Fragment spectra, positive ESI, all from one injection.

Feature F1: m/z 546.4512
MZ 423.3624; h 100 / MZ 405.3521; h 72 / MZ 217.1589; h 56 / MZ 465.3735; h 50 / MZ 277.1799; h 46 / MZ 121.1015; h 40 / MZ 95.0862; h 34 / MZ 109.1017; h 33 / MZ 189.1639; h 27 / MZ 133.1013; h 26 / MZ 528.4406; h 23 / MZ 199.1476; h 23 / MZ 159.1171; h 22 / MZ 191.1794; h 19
Composition C34H60NO4+; not identified further. (p = 0.95). RT 437 s.
Annotated peaks: 95.0862 = C7H11+; 109.1017 = C8H13+; 159.1171 = C12H15+; 189.1639 = C14H21+; 191.1794 = C14H23+; 217.1589 = C15H21O+; 277.1799 = C17H25O3+; 465.3735 = C32H49O2+ loss of C2H11NO2; 528.4406 = C34H58NO3+ loss of H2O

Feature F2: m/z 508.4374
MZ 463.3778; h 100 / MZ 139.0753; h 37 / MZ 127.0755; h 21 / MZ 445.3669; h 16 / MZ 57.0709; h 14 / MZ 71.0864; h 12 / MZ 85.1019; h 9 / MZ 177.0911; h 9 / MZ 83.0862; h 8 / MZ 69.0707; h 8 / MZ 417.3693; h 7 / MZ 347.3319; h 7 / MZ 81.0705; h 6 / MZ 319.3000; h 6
Tentative composition C31H58NO4+. (p = 0.83). RT 429 s.
Annotated peaks: 57.0709 = C4H9+; 69.0707 = C5H9+; 71.0864 = C5H11+; 81.0705 = C6H9+; 83.0862 = C6H11+; 85.1019 = C6H13+; 127.0755 = C7H11O2+; 139.0753 = C8H11O2+; 177.0911 = C11H13O2+; 319.3000 = C22H39O+; 347.3319 = C24H43O+; 463.3778 = C29H51O4+ loss of C2H7N

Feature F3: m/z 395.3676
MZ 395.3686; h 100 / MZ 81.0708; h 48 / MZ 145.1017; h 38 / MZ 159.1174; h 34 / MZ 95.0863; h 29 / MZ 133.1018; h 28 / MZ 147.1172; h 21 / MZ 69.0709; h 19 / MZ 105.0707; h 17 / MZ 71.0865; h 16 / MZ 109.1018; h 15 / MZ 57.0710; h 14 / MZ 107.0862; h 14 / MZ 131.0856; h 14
C29H47+; most likely C29H50O2 as [M+H-2H2O]+. No structure assigned. Class: Steroids and steroid derivatives. (p = 0.86). RT 431 s.
Annotated peaks: 57.0710 = C4H9+; 69.0709 = C5H9+; 71.0865 = C5H11+; 81.0708 = C6H9+; 95.0863 = C7H11+; 105.0707 = C8H9+; 107.0862 = C8H11+; 109.1018 = C8H13+; 131.0856 = C10H11+; 145.1017 = C11H13+; 147.1172 = C11H15+; 159.1174 = C12H15+; 395.3686 = precursor

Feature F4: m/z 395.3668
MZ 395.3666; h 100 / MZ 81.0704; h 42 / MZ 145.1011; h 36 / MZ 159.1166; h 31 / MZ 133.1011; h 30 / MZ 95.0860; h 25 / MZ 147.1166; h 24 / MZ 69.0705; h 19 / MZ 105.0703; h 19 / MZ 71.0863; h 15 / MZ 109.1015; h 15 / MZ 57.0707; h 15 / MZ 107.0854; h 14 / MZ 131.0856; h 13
C29H47+; most likely C29H50O2 as [M+H-2H2O]+. No structure assigned. Class: Steroids and steroid derivatives. (p = 0.86). RT 388 s.
Annotated peaks: 57.0707 = C4H9+; 69.0705 = C5H9+; 71.0863 = C5H11+; 81.0704 = C6H9+; 95.0860 = C7H11+; 105.0703 = C8H9+; 107.0854 = C8H11+; 109.1015 = C8H13+; 131.0856 = C10H11+; 145.1011 = C11H13+; 147.1166 = C11H15+; 159.1166 = C12H15+; 395.3666 = precursor

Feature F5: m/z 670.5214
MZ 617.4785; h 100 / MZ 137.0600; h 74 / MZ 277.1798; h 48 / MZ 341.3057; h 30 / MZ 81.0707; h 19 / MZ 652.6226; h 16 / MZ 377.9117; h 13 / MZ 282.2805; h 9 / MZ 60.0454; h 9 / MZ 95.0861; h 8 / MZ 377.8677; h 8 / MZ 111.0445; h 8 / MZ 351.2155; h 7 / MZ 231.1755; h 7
Fragments with one fitting formula: 111.0445 C6H7O2+, 95.0861 C7H11+, 81.0707 C6H9+. Formula: undetermined. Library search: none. RT 442 s.

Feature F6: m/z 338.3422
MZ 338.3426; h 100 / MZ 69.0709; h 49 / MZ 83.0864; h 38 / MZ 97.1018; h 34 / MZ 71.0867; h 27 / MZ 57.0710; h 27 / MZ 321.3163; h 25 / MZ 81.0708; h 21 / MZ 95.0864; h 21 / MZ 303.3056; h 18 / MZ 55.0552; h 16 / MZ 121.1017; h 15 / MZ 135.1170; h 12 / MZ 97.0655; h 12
Tentatively the lipid FA 22:1 amide (C22H43NO, [M+H]+). (p = 0.58). RT 418 s.
Annotated peaks: 55.0552 = C4H7+; 57.0710 = C4H9+; 69.0709 = C5H9+; 71.0867 = C5H11+; 81.0708 = C6H9+; 83.0864 = C6H11+; 95.0864 = C7H11+; 97.0655 = C6H9O+; 97.1018 = C7H13+; 135.1170 = C10H15+; 303.3056 = C22H39+ loss of H2O + NH3; 321.3163 = C22H41O+ loss of NH3; 338.3426 = precursor

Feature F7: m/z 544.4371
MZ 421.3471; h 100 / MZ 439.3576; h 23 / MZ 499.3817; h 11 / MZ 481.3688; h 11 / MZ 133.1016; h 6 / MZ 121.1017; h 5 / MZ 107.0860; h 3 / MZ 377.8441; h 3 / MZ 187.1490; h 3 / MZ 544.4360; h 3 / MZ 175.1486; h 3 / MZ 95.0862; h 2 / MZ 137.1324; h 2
Composition C34H58NO4+; not identified further. Some main peaks are unassigned, so the spectrum may be mixed. RT 412 s.

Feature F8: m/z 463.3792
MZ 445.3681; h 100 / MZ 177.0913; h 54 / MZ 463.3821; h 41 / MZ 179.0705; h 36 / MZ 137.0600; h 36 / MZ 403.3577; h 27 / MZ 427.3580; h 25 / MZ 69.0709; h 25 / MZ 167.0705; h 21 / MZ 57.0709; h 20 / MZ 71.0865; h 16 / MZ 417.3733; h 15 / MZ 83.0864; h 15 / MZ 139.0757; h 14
C29H51O4+; most likely C29H50O4 as [M+H]+. No structure assigned. (p = 0.86). RT 398 s.
Candidates for C29H50O4 [M+H]+, with the chance of each: CC1=C(C)C(=O)C2(CCC(C)(O)CCCC(C)CCCC(C)CCCC(C)C)OC2(C)C1=O 0.12; Alpha-Tocospiro A, CC(=O)C1(O)C(C)=C(C)C(=O)C12CCC(C)(CCCC(C)CCCC(C)CCCC(C)C)O2 0.08; CC1=C(CCC(C)(O)CCCC(C)CCCC(C)CCCC(C)C)C(=O)C2(C)OC2(C)C1=O 0.08; CC(=O)C12OC(C)(CCCC(C)CCCC(C)CCCC(C)C)CCC1(O)C(=O)C(C)=C2C 0.06; CC1=C(C)C(=O)C2(CCC(C)(CCCC(C)CCCC(C)CCCC(C)C)O2)C(C)(O)C1=O 0.04; something else 0.62
Annotated peaks: 57.0709 = C4H9+; 69.0709 = C5H9+; 71.0865 = C5H11+; 83.0864 = C6H11+; 137.0600 = C8H9O2+; 139.0757 = C8H11O2+; 167.0705 = C9H11O3+; 177.0913 = C11H13O2+; 179.0705 = C10H11O3+; 403.3577 = C27H47O2+ loss of C2H4O2; 417.3733 = C28H49O2+ loss of CH2O2; 427.3580 = C29H47O2+ loss of 2 H2O; 445.3681 = C29H49O3+ loss of H2O; 463.3821 = precursor

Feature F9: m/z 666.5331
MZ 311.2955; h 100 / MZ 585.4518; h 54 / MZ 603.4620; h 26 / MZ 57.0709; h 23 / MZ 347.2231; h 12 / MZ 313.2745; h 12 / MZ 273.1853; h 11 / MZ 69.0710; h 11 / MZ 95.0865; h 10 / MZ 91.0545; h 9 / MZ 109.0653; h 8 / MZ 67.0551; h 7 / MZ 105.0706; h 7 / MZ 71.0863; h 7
Tentative composition C39H72NO7+. RT 420 s.
Annotated peaks: 57.0709 = C4H9+; 67.0551 = C5H7+; 69.0710 = C5H9+; 71.0863 = C5H11+; 91.0545 = C7H7+; 95.0865 = C7H11+; 105.0706 = C8H9+; 109.0653 = C7H9O+; 273.1853 = C18H25O2+; 311.2955 = C20H39O2+; 313.2745 = C19H37O3+; 347.2231 = C21H31O4+; 585.4518 = C37H61O5+ loss of C2H11NO2; 603.4620 = C37H63O6+ loss of C2H9NO

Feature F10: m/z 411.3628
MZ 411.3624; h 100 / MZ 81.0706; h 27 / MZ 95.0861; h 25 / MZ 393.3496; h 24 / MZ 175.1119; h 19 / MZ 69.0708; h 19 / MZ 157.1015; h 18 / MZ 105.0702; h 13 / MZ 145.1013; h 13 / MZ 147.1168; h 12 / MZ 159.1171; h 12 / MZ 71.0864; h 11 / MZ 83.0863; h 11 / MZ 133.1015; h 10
C29H47O+; most likely C29H46O as [M+H]+. No structure assigned. Class: Steroids and steroid derivatives. (p = 0.77). RT 440 s.
Candidates, with the chance of each: Stigmasta-3,5-dien-7-one, CCC(CCC(C)C1CCC2C3C(=O)C=C4C=CCCC4(C)C3CCC12C)C(C)C as [M+H]+ 0.32; CCC(CCC(C)C1CCC2C3C(=O)C=C4CC(O)CCC4(C)C3CCC12C)C(C)C as [M+H-H2O]+ 0.06; Stigmasta-4,6-dien-3-one, CCC(CCC(C)C1CCC2C3C=CC4=CC(=O)CCC4(C)C3CCC12C)C(C)C as [M+H]+ 0.04; something else 0.58
Annotated peaks: 69.0708 = C5H9+; 71.0864 = C5H11+; 81.0706 = C6H9+; 83.0863 = C6H11+; 95.0861 = C7H11+; 105.0702 = C8H9+; 145.1013 = C11H13+; 147.1168 = C11H15+; 157.1015 = C12H13+; 159.1171 = C12H15+; 175.1119 = C12H15O+; 411.3624 = precursor

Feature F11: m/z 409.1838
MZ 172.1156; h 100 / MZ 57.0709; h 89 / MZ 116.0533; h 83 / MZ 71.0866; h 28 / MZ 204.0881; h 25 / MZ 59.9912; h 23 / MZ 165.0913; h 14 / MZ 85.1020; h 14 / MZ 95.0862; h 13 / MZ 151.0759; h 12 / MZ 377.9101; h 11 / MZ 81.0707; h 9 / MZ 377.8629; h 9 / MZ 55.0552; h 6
Tentative composition C19H30NaO8+. The call may need more than this one scan. Some main peaks are unassigned, so the spectrum may be mixed. RT 398 s.

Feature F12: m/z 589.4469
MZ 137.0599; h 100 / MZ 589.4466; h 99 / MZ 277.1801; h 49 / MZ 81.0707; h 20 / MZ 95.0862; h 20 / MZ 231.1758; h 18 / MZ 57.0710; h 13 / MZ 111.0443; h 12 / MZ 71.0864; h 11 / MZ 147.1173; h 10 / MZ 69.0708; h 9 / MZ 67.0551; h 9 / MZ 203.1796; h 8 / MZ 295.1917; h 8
Formula candidates: C36H61O6+ 0.88. Under C36H61O6+: assigned ions: 295.1917 C17H27O4+, 277.1801 C17H25O3+, 231.1758 C16H23O+, 203.1796 C15H23+, 147.1173 C11H15+, 137.0599 C8H9O2+, 111.0443 C6H7O2+, 95.0862 C7H11+, 81.0707 C6H9+, 71.0864 C5H11+, 69.0708 C5H9+, 67.0551 C5H7+, 57.0710 C4H9+. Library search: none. RT 424 s.

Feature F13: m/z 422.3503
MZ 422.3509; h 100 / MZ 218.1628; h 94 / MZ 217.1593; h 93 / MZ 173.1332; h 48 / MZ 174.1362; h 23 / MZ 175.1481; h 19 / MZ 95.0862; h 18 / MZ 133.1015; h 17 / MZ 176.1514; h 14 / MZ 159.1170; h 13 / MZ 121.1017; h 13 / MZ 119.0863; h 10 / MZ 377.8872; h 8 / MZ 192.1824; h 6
Tentative composition C30H45O+. What was isolated is the M+1 isotope of that ion. (p = 0.88). RT 433 s.

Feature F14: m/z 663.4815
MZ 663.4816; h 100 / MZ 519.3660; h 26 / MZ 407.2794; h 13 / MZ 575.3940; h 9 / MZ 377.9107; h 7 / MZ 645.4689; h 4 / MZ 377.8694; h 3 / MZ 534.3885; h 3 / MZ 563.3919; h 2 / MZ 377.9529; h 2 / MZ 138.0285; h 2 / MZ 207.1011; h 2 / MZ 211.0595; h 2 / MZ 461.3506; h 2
C37H68NaO8+; most likely C37H68O8 as [M+Na]+. No structure assigned. (p = 0.71). RT 428 s.
Candidates for C37H68O8 [M+Na]+, with the chance of each: CCCCC(CC)C(=O)OCC(COC(=O)C(CC)CCCC)(COC(=O)C(CC)CCCC)COC(=O)C(CC)CCCC 0.17; [3-octanoyloxy-2,2-bis(octanoyloxymethyl)propyl] octanoate, CCCCCCCC(=O)OCC(COC(=O)CCCCCCC)(COC(=O)CCCCCCC)COC(=O)CCCCCCC 0.17; 6,16,22,32-tetrahydroxyheptatriacontane-8,14,24,30-tetrone, CCCCCC(O)CC(=O)CCCCCC(=O)CC(O)CCCCCC(O)CC(=O)CCCCCC(=O)CC(O)CCCCC 0.06; CC(C)CCCCC(=O)OCC(COC(=O)CCCCC(C)C)(COC(=O)CCCCC(C)C)COC(=O)CCCCC(C)C 0.05; something else 0.55
Annotated peaks: 461.3506 = C25H49O7+; 519.3660 = C29H52NaO6+; 563.3919 = C31H56NaO7+; 575.3940 = C32H56NaO7+ loss of C5H12O; 663.4816 = precursor

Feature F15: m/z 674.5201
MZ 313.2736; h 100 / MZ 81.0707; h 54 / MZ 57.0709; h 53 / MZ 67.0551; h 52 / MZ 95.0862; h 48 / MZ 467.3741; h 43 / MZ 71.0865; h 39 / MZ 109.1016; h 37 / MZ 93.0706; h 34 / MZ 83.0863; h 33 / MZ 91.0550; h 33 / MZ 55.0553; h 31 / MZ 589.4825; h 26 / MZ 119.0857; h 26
Tentative composition C37H72NO9+. This ion alone may not settle the call. (p = 0.86). RT 427 s.
Annotated peaks: 55.0553 = C4H7+; 57.0709 = C4H9+; 67.0551 = C5H7+; 71.0865 = C5H11+; 81.0707 = C6H9+; 83.0863 = C6H11+; 91.0550 = C7H7+; 93.0706 = C7H9+; 95.0862 = C7H11+; 109.1016 = C8H13+; 119.0857 = C9H11+; 313.2736 = C19H37O3+; 467.3741 = C28H51O5+

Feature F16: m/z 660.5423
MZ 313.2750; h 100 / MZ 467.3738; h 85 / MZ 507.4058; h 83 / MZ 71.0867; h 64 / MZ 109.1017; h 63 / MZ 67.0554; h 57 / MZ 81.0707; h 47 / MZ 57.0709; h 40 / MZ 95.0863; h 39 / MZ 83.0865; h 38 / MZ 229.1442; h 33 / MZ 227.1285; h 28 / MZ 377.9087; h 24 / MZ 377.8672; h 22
Tentative composition C37H74NO8+. RT 409 s.
Annotated peaks: 57.0709 = C4H9+; 67.0554 = C5H7+; 71.0867 = C5H11+; 81.0707 = C6H9+; 83.0865 = C6H11+; 95.0863 = C7H11+; 109.1017 = C8H13+; 227.1285 = C12H19O4+; 229.1442 = C12H21O4+; 313.2750 = C19H37O3+

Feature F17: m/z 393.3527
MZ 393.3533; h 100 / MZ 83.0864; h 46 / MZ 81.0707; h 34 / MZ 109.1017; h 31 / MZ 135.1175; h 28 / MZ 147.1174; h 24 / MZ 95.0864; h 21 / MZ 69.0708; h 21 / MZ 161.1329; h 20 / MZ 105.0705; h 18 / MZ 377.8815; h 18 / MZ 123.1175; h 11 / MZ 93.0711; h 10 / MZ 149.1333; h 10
Tentative composition C29H45+. (p = 0.69). RT 381 s.
Annotated peaks: 69.0708 = C5H9+; 81.0707 = C6H9+; 83.0864 = C6H11+; 93.0711 = C7H9+; 95.0864 = C7H11+; 105.0705 = C8H9+; 109.1017 = C8H13+; 123.1175 = C9H15+; 135.1175 = C10H15+; 147.1174 = C11H15+; 149.1333 = C11H17+; 161.1329 = C12H17+; 393.3533 = precursor

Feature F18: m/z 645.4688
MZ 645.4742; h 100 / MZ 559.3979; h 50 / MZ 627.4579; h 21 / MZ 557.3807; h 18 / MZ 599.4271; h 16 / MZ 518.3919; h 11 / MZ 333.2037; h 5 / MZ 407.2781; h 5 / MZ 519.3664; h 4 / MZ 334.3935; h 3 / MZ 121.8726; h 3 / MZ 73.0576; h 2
C37H66NaO7+; most likely C37H66O7 as [M+Na]+. No structure assigned. Class: Fatty Acyls. A better scan would help confirm this. (p = 0.85). RT 446 s.
Candidates for C37H66O7 [M+Na]+, with the chance of each: Bullatacin, CCCCCCCCCCC(O)C1CCC(C2CCC(C(O)CCCCCCCCCCC(O)CC3=CC(C)OC3=O)O2)O1 0.14; Squamocin, CCCCCCC(O)CCCC(O)C1CCC(C2CCC(C(O)CCCCCCCCCCCCC3=CC(C)OC3=O)O2)O1 0.08; Bullatacinone, CCCCCCCCCCC(O)C1CCC(C2CCC(C(O)CCCCCCCCCCC3CC(CC(C)=O)C(=O)O3)O2)O1 0.08; Squamostatin-D, CCCCCCCCCCC(O)C1CCC(C(O)CCC(O)C2CCC(CCCCCCCCCC3=CC(C)OC3=O)O2)O1 0.07; gigantetronenin, CCCCCCCCCCCCC=CCCC(O)C(O)CCC(O)C1CCC(CCCCCC(O)CC2=CC(C)OC2=O)O1 0.03; something else 0.60
Annotated peaks: 333.2037 = C18H30NaO4+; 407.2781 = C22H40NaO5+; 519.3664 = C29H52NaO6+; 557.3807 = C32H54NaO6+ loss of C5H12O; 559.3979 = C32H56NaO6+ loss of C5H10O; 645.4742 = precursor

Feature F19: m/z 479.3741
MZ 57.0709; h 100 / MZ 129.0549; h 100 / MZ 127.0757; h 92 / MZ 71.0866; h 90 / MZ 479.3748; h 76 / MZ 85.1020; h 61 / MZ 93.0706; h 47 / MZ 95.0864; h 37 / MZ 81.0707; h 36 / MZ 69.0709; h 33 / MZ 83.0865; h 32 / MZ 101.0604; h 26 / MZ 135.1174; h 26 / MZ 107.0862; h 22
Tentative composition C29H51O5+. This ion alone may not settle the call. (p = 0.59). RT 428 s.
Annotated peaks: 57.0709 = C4H9+; 69.0709 = C5H9+; 71.0866 = C5H11+; 81.0707 = C6H9+; 83.0865 = C6H11+; 85.1020 = C6H13+; 93.0706 = C7H9+; 95.0864 = C7H11+; 101.0604 = C5H9O2+; 107.0862 = C8H11+; 127.0757 = C7H11O2+; 129.0549 = C6H9O3+; 135.1174 = C10H15+; 479.3748 = precursor

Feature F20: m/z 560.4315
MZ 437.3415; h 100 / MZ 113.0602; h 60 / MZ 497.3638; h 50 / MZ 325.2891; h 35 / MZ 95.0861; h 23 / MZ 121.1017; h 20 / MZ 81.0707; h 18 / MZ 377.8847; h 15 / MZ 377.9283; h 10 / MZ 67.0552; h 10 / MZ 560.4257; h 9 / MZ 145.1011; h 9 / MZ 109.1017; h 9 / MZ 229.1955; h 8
Tentative composition C34H58NO5+. (p = 0.70). RT 403 s.
Annotated peaks: 67.0552 = C5H7+; 81.0707 = C6H9+; 95.0861 = C7H11+; 109.1017 = C8H13+; 113.0602 = C6H9O2+; 145.1011 = C11H13+; 229.1955 = C17H25+; 325.2891 = C24H37+; 497.3638 = C32H49O4+ loss of C2H9NO

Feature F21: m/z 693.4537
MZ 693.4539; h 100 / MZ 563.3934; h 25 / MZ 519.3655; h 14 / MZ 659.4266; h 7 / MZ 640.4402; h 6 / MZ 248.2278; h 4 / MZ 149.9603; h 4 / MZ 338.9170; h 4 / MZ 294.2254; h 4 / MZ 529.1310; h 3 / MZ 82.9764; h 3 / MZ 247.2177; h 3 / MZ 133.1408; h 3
Tentative composition C37H66NaO10+. This ion alone may not settle the call. RT 411 s.

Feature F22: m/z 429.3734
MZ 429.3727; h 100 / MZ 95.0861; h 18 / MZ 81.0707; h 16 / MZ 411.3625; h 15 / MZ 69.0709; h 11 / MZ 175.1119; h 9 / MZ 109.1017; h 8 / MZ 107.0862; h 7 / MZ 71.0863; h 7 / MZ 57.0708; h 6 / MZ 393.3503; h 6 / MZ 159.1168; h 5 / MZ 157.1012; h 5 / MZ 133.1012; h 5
Tentatively CCC(CCC(C)C1CCC2C3C(=O)C=C4CC(O)CCC4(C)C3CCC12C)C(C)C or a related isomer (C29H48O2, [M+H]+). Class: Steroids and steroid derivatives. (p = 0.51). RT 431 s.
Candidates for C29H48O2 [M+H]+, with the chance of each: CCC(CCC(C)C1CCC2C3C(=O)C=C4CC(O)CCC4(C)C3CCC12C)C(C)C 0.46; Stigmastane-3,6-dione, CCC(CCC(C)C1CCC2C3CC(=O)C4CC(=O)CCC4(C)C3CCC12C)C(C)C 0.08; CCC(CCC(C)C1CCC2C3C(C=O)=C4CC(O)CCC4(C)C3CCC12C)C(C)C 0.04; CCC(CCC(C)C1CCC2C3C(=O)C(=O)C4CCCCC4(C)C3CCC12C)C(C)C 0.03; something else 0.39
Annotated peaks: 57.0708 = C4H9+; 69.0709 = C5H9+; 71.0863 = C5H11+; 81.0707 = C6H9+; 95.0861 = C7H11+; 107.0862 = C8H11+; 109.1017 = C8H13+; 157.1012 = C12H13+; 159.1168 = C12H15+; 175.1119 = C12H15O+; 411.3625 = C29H47O+ loss of H2O; 429.3727 = precursor

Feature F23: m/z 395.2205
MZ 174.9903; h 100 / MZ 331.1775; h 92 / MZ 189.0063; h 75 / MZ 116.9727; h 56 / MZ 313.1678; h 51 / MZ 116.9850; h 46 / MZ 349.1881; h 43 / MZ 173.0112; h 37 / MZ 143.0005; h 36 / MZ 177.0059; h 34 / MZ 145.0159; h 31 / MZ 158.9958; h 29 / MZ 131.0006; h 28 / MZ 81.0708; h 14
Fragments with one fitting formula: 81.0708 C6H9+. Formula: undetermined. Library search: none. RT 383 s.

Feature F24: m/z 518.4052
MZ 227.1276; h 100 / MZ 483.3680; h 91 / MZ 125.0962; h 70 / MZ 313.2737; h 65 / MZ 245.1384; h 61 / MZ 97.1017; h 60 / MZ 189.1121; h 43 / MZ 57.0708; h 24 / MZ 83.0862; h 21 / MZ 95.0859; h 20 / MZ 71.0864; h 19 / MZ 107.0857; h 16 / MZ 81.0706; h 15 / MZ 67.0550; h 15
Tentative composition C28H56NO7+. RT 391 s.
Annotated peaks: 57.0708 = C4H9+; 67.0550 = C5H7+; 71.0864 = C5H11+; 81.0706 = C6H9+; 83.0862 = C6H11+; 95.0859 = C7H11+; 97.1017 = C7H13+; 107.0857 = C8H11+; 125.0962 = C8H13O+; 189.1121 = C9H17O4+; 227.1276 = C12H19O4+; 245.1384 = C12H21O5+; 313.2737 = C19H37O3+; 483.3680 = C28H51O6+ loss of H2O + NH3

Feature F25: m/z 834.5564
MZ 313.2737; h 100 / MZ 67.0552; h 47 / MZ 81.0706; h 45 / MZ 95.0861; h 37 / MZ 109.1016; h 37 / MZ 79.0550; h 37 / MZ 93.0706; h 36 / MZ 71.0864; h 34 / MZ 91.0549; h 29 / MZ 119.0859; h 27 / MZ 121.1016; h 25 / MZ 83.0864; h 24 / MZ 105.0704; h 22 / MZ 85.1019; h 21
Fragments with one fitting formula: 119.0859 C9H11+, 109.1016 C8H13+, 105.0704 C8H9+, 95.0861 C7H11+, 93.0706 C7H9+, 91.0549 C7H7+, 85.1019 C6H13+, 83.0864 C6H11+, 81.0706 C6H9+, 79.0550 C6H7+, 71.0864 C5H11+, 67.0552 C5H7+. Often a marker: 91.0549 (benzyl or tropylium); isomers are possible. Formula: undetermined. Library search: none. RT 383 s.

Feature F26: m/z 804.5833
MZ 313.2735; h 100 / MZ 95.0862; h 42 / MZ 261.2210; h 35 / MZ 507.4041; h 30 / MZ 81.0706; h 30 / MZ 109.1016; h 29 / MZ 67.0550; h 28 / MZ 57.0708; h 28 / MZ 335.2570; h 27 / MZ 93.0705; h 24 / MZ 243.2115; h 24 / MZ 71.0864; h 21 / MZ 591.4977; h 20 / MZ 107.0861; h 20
Fragments with one fitting formula: 109.1016 C8H13+, 107.0861 C8H11+, 95.0862 C7H11+, 93.0705 C7H9+, 81.0706 C6H9+, 71.0864 C5H11+, 67.0550 C5H7+, 57.0708 C4H9+. Formula: undetermined. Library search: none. RT 434 s.

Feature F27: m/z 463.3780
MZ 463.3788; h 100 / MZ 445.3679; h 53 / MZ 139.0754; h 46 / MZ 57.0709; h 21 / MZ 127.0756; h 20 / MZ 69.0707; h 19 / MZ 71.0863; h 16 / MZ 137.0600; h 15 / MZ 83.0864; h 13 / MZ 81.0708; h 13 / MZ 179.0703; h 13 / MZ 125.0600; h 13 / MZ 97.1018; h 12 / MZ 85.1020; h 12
C29H51O4+; most likely C29H50O4 as [M+H]+. No structure assigned. (p = 0.86). RT 427 s.
Candidates for C29H50O4 [M+H]+, with the chance of each: Alpha-Tocospiro A, CC(=O)C1(O)C(C)=C(C)C(=O)C12CCC(C)(CCCC(C)CCCC(C)CCCC(C)C)O2 0.15; CC(=O)C12OC(C)(CCCC(C)CCCC(C)CCCC(C)C)CCC1(O)C(=O)C(C)=C2C 0.09; CC1=C(CCC(C)(O)CCCC(C)CCCC(C)CCCC(C)C)C(=O)C2(C)OC2(C)C1=O 0.05; CC1=C(C)C(=O)C2(C)OC(C)(CCCC(C)CCCC(C)CCCC(C)C)CCC2(O)C1=O 0.04; CC1=C(C)C(=O)C2(CCC(C)(O)CCCC(C)CCCC(C)CCCC(C)C)OC2(C)C1=O 0.04; something else 0.63
Annotated peaks: 57.0709 = C4H9+; 69.0707 = C5H9+; 71.0863 = C5H11+; 81.0708 = C6H9+; 83.0864 = C6H11+; 85.1020 = C6H13+; 97.1018 = C7H13+; 125.0600 = C7H9O2+; 127.0756 = C7H11O2+; 137.0600 = C8H9O2+; 139.0754 = C8H11O2+; 179.0703 = C10H11O3+; 445.3679 = C29H49O3+ loss of H2O; 463.3788 = precursor

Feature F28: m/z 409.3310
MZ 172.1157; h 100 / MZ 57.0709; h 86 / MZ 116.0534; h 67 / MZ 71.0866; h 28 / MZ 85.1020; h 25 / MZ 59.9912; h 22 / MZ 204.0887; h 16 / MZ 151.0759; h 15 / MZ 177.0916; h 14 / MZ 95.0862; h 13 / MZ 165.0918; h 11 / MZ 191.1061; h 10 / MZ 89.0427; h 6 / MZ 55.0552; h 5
Tentative composition C25H45O4+. The call may need more than this one scan. Some main peaks are unassigned, so the spectrum may be mixed. RT 398 s.

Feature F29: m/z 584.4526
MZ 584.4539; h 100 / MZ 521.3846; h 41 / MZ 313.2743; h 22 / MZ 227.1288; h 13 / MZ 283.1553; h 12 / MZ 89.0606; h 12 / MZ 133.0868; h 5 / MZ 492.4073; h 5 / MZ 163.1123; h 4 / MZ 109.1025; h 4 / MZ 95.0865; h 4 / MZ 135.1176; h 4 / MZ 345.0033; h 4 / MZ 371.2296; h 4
Tentative composition C33H62NO7+. (p = 0.55). RT 406 s.
Annotated peaks: 95.0865 = C7H11+; 109.1025 = C8H13+; 135.1176 = C10H15+; 163.1123 = C11H15O+; 227.1288 = C12H19O4+; 283.1553 = C15H23O5+; 313.2743 = C19H37O3+; 492.4073 = C30H54NO4+ loss of C3H8O3; 521.3846 = C31H53O6+ loss of C2H9NO; 584.4539 = precursor

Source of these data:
Source: Marsdenia verrucosa
MS platform: Q Exactive
Material: leaves
Extract: ethyl acetate (100%)
Method: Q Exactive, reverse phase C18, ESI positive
Dataset: sdiv ecometabolomics toydataset
Keywords: ecometabolomics
